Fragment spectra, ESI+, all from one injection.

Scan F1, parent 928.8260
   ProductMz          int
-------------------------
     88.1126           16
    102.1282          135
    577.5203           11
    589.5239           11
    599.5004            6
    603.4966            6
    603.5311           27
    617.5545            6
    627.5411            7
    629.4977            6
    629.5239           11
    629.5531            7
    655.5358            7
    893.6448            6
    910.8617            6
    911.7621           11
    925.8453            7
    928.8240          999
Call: Low-mass fragments fit 102.1282 C6H16N+, 88.1126 C5H14N+. Retention 602 s.

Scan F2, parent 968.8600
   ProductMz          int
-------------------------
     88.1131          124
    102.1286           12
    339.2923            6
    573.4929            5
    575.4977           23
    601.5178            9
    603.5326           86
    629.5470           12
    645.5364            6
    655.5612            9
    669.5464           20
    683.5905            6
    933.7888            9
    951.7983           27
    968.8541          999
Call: Tentative composition C62H112NO6+. The selected precursor is its M+2 isotope peak. Retention 614 s.

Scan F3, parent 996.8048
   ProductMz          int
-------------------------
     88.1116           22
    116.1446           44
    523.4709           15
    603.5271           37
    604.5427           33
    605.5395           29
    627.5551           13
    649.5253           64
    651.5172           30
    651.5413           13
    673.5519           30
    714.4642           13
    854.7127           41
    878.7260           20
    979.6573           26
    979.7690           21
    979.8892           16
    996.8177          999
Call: Tentative composition C65H106NO6+. Estimated probability 0.74. Retention 617 s.
Assigned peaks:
878.7260 C56H96NO6+
854.7127 C58H94O4+•
673.5519 C46H73O3+
651.5413 C39H73NO6+•
627.5551 C38H75O6+
605.5395 C38H71NO4+•

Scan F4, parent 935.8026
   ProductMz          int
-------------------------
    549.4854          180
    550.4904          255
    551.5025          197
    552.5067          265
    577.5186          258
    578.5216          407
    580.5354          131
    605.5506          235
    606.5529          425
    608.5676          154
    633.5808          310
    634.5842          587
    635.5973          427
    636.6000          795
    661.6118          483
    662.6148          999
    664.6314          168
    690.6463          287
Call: Tentative composition C61H107O6+. The call may need more than this one scan. Retention 675 s.

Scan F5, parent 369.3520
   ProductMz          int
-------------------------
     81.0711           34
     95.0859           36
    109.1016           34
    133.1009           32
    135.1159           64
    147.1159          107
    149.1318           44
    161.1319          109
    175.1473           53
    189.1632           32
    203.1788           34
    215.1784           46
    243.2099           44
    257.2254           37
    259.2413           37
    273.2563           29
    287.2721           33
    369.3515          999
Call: [M+H-H2O]+ of C27H46O; best candidate, uncertain: Cholesterol, CC(C)CCCC(C)C1CCC2C3CC=C4CC(O)CCC4(C)C3CCC12C. Estimated probability 0.61. Retention 720 s.
Assigned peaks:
369.3515 C27H45+ precursor
287.2721 C21H35+ (loss of C6H10)
273.2563 C20H33+ (loss of C7H12)
259.2413 C19H31+
257.2254 C19H29+
243.2099 C18H27+
215.1784 C16H23+
203.1788 C15H23+
189.1632 C14H21+
175.1473 C13H19+
161.1319 C12H17+
149.1318 C11H17+
147.1159 C11H15+
135.1159 C10H15+
133.1009 C10H13+
109.1016 C8H13+
95.0859 C7H11+
Candidates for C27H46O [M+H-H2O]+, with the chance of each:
Cholesterol, CC(C)CCCC(C)C1CCC2C3CC=C4CC(O)CCC4(C)C3CCC12C: 0.61
none of these: 0.39

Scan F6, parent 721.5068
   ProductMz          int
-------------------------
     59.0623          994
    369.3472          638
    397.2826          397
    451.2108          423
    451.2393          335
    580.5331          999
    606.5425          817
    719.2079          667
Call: Tentative composition C44H70N2O4P+. Another ion of the same compound would help confirm this. Retention 730 s.

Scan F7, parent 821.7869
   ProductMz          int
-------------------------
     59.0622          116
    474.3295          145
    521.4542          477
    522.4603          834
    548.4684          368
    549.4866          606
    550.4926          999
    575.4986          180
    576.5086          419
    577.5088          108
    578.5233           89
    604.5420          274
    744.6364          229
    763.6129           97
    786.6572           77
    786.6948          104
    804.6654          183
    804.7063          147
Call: Tentative composition C55H101N2O2+. Another ion of the same compound would help confirm this. Retention 745 s.

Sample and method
Run type: pooled QC
Method: positive mode QTOF lipidomics
Dataset: Metabolomics Workbench ST000678 - GNPS - Functional genomics study on Non Alcoholic fatty liver disease (NAFLD)
